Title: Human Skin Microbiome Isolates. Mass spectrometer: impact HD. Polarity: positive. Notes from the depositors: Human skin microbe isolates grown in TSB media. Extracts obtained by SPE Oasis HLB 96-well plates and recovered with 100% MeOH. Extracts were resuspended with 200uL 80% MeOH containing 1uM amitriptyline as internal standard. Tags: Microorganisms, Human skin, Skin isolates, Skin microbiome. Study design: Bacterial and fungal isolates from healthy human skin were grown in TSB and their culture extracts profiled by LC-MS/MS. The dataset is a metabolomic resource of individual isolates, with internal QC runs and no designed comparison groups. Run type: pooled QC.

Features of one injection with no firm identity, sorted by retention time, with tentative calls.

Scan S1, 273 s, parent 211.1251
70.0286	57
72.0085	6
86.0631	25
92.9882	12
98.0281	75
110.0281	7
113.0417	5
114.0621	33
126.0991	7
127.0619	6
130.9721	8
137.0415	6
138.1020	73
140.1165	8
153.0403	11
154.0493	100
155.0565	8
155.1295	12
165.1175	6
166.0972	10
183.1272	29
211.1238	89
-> No confident formula. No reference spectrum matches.

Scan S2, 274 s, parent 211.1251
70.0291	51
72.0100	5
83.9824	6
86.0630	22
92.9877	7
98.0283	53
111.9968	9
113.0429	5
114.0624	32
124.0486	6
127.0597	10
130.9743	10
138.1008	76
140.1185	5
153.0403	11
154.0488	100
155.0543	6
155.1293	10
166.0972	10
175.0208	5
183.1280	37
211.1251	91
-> No confident formula. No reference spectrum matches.

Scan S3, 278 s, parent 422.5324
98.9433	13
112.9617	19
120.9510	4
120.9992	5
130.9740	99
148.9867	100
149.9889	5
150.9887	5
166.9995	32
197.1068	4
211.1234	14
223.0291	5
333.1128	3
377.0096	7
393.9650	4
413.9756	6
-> Likely inorganic or metal-containing ion. (p = 0.80)

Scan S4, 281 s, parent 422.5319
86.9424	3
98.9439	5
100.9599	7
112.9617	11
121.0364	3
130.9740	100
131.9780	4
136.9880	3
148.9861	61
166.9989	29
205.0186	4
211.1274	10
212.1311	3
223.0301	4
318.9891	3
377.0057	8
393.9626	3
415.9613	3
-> Likely inorganic or metal-containing ion. (p = 0.80)

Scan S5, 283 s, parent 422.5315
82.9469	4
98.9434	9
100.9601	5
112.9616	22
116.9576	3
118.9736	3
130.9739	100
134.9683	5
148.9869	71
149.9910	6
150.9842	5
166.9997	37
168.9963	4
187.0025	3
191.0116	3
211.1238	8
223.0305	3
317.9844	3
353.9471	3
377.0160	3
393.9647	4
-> Likely inorganic or metal-containing ion. (p = 0.80)

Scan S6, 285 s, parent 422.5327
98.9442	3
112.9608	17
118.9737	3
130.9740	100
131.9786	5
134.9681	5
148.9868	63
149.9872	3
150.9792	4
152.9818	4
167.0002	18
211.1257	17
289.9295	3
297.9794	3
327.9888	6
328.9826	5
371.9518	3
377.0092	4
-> Likely inorganic or metal-containing ion. (p = 0.80)

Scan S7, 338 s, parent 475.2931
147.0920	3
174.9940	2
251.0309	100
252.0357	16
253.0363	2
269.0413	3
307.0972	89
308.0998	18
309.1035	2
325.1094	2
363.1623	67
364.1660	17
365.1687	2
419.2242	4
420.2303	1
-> Ion formula probably C26H35N8O+. This ion alone may not settle the call. Much of the strong signal is not assigned to this ion.

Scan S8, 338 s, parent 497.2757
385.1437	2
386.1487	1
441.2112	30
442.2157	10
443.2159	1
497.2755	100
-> Ion formula probably C26H34N8NaO+. A better scan would help confirm this. (p = 0.78).
Peak assignments: m/z 441.2112 C22H26N8NaO+ (C4H8 lost); m/z 497.2755 C26H34N8NaO+ precursor

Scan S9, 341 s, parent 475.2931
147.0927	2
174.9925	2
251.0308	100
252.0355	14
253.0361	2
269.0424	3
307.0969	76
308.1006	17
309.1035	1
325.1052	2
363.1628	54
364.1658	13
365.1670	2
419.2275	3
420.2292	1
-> Ion formula probably C26H35N8O+. This ion alone may not settle the call. Much of the strong signal is not assigned to this ion.

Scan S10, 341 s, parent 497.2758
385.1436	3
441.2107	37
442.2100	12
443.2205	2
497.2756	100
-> Ion formula probably C26H34N8NaO+. A better scan would help confirm this. (p = 0.78).
Peak assignments: m/z 441.2107 C22H26N8NaO+ (C4H8 lost); m/z 497.2756 C26H34N8NaO+ precursor

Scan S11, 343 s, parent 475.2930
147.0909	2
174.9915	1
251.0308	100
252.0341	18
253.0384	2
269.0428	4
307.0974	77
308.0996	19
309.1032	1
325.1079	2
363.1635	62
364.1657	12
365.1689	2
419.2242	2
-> Ion formula probably C26H35N8O+. This ion alone may not settle the call. Much of the strong signal is not assigned to this ion.

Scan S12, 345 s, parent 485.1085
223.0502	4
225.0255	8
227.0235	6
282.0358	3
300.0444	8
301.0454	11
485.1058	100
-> Likely siloxane background ion. A better scan would help confirm this. (p = 0.93)

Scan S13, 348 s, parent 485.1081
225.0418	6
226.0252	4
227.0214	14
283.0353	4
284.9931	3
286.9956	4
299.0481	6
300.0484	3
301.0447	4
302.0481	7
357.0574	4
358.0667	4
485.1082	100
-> Likely siloxane background ion. A better scan would help confirm this. (p = 0.93)

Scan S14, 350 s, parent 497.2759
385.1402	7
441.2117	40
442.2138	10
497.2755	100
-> Ion formula probably C27H37N4O5+. A better scan would help confirm this. (p = 0.70).
Peak assignments: m/z 441.2117 C23H29N4O5+ (C4H8 lost); m/z 497.2755 C27H37N4O5+ precursor

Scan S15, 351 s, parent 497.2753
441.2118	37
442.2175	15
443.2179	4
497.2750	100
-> Ion formula probably C27H37N4O5+. A better scan would help confirm this. (p = 0.69).
Peak assignments: m/z 441.2118 C23H29N4O5+ (C4H8 lost); m/z 497.2750 C27H37N4O5+ precursor
